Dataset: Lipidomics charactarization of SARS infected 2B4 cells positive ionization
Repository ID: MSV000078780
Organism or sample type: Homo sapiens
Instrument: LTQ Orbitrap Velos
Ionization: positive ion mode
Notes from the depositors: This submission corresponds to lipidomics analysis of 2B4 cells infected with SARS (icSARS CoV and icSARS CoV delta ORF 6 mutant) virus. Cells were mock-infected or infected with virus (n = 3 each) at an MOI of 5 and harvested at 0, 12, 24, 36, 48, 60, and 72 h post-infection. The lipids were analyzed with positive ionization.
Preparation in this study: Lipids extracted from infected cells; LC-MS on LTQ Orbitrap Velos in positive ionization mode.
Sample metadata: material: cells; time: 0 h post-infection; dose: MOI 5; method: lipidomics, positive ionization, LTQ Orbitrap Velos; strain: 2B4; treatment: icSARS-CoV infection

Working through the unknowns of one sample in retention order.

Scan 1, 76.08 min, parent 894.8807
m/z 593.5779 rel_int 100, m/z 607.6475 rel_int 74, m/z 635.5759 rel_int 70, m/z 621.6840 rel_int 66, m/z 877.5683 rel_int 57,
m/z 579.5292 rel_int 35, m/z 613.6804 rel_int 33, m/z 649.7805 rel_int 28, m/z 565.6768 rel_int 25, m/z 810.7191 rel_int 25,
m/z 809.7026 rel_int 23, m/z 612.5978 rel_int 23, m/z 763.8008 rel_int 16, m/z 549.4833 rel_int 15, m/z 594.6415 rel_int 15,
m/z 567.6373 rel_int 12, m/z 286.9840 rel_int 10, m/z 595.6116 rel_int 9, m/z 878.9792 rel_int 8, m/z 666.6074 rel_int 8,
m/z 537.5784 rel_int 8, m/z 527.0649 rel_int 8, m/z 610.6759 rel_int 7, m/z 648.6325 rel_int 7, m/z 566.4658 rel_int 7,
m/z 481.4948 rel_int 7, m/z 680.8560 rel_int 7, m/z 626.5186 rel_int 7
Best ion formula, uncertain: C57H116NO5+. This scan alone may not settle the call.

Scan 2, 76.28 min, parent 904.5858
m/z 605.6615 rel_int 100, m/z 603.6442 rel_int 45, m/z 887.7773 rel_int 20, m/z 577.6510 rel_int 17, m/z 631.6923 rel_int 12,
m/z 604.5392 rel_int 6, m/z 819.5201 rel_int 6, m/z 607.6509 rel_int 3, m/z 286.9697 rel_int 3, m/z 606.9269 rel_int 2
Best ion formula, uncertain: C47H87NO13P+.

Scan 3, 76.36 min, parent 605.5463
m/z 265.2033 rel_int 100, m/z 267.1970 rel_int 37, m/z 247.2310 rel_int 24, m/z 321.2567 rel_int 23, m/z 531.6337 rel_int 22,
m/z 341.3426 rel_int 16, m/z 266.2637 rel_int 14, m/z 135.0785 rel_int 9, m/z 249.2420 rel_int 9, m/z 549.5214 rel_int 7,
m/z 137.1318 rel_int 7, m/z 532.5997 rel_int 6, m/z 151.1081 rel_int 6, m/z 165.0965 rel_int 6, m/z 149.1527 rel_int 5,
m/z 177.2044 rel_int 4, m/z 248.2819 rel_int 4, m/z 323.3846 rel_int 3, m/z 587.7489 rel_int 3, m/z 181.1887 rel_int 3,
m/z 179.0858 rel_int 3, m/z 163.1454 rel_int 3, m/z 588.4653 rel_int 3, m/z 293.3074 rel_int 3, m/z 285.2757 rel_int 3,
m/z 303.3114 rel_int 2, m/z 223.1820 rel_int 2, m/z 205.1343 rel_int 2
Ion formula C39H73O4+; adduct and structure open. This scan alone may not settle the call.

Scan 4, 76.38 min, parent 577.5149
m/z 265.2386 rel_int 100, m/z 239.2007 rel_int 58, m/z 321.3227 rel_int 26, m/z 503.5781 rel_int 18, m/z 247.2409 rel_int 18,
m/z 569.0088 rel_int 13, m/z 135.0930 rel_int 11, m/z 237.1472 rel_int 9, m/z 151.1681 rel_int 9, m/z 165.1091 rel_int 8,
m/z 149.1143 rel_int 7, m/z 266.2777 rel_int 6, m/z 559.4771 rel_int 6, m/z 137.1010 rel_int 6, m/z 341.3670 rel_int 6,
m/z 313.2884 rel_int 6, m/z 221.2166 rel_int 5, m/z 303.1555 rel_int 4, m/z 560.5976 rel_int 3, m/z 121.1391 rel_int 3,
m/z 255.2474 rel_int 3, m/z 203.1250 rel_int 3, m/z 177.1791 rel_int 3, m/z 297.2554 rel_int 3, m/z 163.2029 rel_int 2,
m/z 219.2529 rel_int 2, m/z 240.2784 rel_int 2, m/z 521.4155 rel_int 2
Ion formula C37H69O4+; adduct and structure open. This scan alone may not settle the call.

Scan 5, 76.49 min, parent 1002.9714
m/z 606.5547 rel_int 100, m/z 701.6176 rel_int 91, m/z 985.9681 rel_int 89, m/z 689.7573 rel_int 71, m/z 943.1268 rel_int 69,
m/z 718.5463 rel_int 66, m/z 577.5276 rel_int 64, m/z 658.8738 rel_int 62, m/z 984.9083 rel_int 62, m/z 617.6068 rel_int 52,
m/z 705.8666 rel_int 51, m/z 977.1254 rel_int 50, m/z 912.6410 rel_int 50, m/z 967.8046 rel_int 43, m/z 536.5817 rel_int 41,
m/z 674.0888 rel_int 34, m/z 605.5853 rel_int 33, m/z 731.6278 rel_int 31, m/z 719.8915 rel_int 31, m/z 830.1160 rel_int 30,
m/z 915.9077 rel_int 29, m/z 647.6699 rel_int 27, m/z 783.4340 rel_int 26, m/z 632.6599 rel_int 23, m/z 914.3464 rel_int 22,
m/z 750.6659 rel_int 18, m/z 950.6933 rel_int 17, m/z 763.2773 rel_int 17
Best ion formula, uncertain: C65H128NO5+. This scan alone may not settle the call.

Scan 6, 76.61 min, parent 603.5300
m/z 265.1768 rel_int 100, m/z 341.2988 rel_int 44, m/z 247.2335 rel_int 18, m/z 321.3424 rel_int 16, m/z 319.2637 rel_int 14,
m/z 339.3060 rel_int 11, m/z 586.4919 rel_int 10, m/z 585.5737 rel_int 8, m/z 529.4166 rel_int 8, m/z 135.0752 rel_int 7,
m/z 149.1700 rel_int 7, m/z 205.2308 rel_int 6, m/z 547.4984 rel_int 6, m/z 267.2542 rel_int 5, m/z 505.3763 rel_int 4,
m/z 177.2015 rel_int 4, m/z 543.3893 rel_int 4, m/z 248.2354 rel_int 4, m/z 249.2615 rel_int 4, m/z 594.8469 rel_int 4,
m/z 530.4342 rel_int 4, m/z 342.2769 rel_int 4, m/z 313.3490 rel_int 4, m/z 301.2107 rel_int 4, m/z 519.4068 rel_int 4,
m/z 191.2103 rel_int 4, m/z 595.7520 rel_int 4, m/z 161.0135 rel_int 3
Ion formula C39H71O4+; adduct and structure open. This scan alone may not settle the call.

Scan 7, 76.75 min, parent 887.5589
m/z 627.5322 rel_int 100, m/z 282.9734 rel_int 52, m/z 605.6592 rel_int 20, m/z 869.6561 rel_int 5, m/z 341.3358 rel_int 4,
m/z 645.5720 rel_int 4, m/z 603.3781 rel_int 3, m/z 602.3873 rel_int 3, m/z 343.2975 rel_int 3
Likely the lipid PI 38:4 (C47H83O13P, [M+H]+).
Peaks: 627.5322 = C41H71O4+

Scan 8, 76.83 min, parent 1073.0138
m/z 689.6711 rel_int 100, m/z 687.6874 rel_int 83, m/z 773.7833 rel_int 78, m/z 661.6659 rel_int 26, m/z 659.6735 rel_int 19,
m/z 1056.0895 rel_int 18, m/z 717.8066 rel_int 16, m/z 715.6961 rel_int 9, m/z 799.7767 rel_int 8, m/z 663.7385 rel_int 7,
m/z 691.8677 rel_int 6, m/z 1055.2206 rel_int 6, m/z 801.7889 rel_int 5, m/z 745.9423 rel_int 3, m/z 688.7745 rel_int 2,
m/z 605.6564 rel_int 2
Best ion formula, uncertain: C69H134NO6+.

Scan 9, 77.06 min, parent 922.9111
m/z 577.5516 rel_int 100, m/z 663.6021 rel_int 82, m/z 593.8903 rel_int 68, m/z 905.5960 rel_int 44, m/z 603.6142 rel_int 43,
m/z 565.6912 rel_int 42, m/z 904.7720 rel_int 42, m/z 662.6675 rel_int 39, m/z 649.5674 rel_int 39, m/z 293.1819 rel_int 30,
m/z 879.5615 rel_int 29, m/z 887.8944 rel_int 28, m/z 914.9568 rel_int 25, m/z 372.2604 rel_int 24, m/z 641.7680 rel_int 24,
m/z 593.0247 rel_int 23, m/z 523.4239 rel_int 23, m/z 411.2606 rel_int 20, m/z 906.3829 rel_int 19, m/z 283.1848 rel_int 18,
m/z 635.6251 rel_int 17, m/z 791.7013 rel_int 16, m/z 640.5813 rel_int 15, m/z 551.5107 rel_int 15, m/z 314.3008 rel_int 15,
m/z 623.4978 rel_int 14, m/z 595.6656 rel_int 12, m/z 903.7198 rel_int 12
Best ion formula, uncertain: C59H120NO5+. This scan alone may not settle the call. Much of the strong signal is not assigned to this ion.

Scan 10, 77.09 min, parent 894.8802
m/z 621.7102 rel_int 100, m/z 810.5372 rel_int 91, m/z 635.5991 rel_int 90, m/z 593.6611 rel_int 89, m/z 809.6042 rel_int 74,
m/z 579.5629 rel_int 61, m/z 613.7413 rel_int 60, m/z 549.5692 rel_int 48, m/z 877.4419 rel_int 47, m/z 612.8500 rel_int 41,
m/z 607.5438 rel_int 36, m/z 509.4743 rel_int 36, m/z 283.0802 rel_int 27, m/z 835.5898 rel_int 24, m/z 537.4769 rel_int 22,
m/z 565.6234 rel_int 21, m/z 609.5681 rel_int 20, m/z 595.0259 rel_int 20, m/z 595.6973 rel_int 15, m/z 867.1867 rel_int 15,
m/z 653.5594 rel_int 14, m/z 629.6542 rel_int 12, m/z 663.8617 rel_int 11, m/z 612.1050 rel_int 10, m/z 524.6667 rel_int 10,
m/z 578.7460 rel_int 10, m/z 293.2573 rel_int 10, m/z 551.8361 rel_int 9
Best ion formula, uncertain: C57H116NO5+. This scan alone may not settle the call.

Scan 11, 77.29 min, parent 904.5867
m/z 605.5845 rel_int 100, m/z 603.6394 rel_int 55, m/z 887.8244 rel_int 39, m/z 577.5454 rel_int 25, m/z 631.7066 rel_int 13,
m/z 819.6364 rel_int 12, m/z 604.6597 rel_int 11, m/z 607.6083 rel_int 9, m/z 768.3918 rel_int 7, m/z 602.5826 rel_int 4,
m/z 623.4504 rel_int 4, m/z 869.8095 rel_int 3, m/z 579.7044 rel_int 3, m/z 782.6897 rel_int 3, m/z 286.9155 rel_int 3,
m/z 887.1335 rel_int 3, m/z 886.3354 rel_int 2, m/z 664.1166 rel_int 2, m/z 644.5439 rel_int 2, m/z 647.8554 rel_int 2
A weak lead: PI 38:4, C47H83O13P, [M+NH4]+.
Peaks: 605.5845 = C40H77O3+ | 603.6394 = C42H83O+

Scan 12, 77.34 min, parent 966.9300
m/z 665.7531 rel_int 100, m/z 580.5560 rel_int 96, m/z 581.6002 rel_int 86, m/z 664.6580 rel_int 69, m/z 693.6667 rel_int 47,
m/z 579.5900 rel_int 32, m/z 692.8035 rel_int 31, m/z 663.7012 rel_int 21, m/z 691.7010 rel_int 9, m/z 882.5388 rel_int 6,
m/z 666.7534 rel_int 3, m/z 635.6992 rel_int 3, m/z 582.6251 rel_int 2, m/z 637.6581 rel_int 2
Best ion formula, uncertain: C61H122NO6+. What was isolated is the M+2 isotope of that ion.

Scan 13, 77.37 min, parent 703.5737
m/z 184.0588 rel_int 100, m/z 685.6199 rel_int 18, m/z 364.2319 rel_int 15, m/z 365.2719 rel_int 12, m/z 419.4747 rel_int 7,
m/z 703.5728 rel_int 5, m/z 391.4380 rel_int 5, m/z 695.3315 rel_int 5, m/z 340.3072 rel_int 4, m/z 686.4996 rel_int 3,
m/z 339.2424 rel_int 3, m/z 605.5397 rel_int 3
Best ion formula, uncertain: C39H80N2O6P+. This scan alone may not settle the call.

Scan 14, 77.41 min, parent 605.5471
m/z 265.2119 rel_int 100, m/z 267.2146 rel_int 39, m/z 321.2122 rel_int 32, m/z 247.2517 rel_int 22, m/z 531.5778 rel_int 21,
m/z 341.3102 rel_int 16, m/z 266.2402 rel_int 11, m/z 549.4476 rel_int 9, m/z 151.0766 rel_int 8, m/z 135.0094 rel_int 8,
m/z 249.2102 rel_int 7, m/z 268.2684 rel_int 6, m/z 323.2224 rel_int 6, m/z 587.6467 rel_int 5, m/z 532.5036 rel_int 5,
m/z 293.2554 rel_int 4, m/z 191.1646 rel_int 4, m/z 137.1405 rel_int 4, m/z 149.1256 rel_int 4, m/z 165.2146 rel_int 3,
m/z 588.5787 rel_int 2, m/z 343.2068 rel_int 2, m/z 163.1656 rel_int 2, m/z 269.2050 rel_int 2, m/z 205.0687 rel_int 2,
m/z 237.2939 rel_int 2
Ion formula C39H73O4+; adduct and structure open. This scan alone may not settle the call.

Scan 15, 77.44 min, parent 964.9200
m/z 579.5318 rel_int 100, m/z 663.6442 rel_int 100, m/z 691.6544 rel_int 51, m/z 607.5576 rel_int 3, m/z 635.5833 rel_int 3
Best ion formula, uncertain: C61H122NO6+.
Peaks: 691.6544 = C45H87O4+ | 579.5318 = C37H71O4+
